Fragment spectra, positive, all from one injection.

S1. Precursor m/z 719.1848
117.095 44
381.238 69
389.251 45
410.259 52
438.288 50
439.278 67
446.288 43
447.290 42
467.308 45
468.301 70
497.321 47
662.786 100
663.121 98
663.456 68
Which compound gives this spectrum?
Neutral losses: C4H8 to 663.121. tR 10.7 min.

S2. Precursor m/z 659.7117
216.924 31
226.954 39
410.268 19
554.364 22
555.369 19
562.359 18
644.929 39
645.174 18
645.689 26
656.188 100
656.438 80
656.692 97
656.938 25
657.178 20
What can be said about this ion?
Likely inorganic or metal-containing ion. This scan alone may not settle the call. Confidence 0.72. tR 12.1 min.

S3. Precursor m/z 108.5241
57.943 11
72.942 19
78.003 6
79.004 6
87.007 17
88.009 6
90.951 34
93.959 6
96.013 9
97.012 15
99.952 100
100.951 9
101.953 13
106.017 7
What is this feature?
Likely inorganic or metal-containing ion. Confidence 0.80. tR 12.4 min.

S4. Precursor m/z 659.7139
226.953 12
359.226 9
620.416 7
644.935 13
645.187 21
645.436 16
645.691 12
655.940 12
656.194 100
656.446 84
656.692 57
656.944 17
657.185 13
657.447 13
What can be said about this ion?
Likely inorganic or metal-containing ion. This scan alone may not settle the call. Confidence 0.69. tR 12.1 min.

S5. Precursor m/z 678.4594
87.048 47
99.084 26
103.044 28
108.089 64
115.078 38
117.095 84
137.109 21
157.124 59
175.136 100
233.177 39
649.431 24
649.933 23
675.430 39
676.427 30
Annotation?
Low-mass fragments fit 157.124 C9H17O2+, 137.109 C8H13N2+. tR 8.0 min.

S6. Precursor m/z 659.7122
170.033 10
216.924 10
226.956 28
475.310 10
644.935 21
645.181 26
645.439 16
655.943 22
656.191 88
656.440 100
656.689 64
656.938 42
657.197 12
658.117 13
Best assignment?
Likely inorganic or metal-containing ion. This scan alone may not settle the call. Confidence 0.64. tR 12.1 min.

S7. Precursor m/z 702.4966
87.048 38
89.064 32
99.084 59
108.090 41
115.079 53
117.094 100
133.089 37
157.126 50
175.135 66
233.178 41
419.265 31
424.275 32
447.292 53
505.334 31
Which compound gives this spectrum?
Unassigned. tR 10.2 min.

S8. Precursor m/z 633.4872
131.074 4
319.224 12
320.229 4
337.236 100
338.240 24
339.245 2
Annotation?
Formula candidates: C37H65N2O6+ 0.11. tR 7.9 min.

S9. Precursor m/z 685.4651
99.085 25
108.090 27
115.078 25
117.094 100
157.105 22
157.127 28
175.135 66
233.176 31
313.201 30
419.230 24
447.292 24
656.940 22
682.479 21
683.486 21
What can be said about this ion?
Not annotated. tR 8.2 min.

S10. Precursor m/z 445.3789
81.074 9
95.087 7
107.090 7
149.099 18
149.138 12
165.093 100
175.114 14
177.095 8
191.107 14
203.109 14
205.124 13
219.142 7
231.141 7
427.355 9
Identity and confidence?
Low-mass fragments fit 95.087 C7H11+. Formula candidates: C28H49N2O2+ 0.17. tR 8.4 min.

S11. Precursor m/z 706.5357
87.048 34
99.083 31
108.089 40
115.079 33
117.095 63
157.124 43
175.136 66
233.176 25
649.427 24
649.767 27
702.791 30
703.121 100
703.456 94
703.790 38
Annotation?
Low-mass fragments fit 157.124 C9H17O2+. tR 9.2 min.

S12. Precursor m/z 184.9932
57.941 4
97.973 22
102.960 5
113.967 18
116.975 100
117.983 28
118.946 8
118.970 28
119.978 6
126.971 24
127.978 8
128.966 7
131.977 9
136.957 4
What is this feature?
Likely inorganic or metal-containing ion. Confidence 0.80. tR 12.4 min.

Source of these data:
Organism or sample type: Mus musculus
Mass spectrometer: impact
Latitude and longitude as deposited: 32.84 N, 117.26 W
Treatment: uninfected control
Infection phase: post
Method: LC-MS C18 positive ESI, maXis Impact
Health: healthy
Material: feces
Time: day 35 post-infection
Extract: 50% methanol
Repository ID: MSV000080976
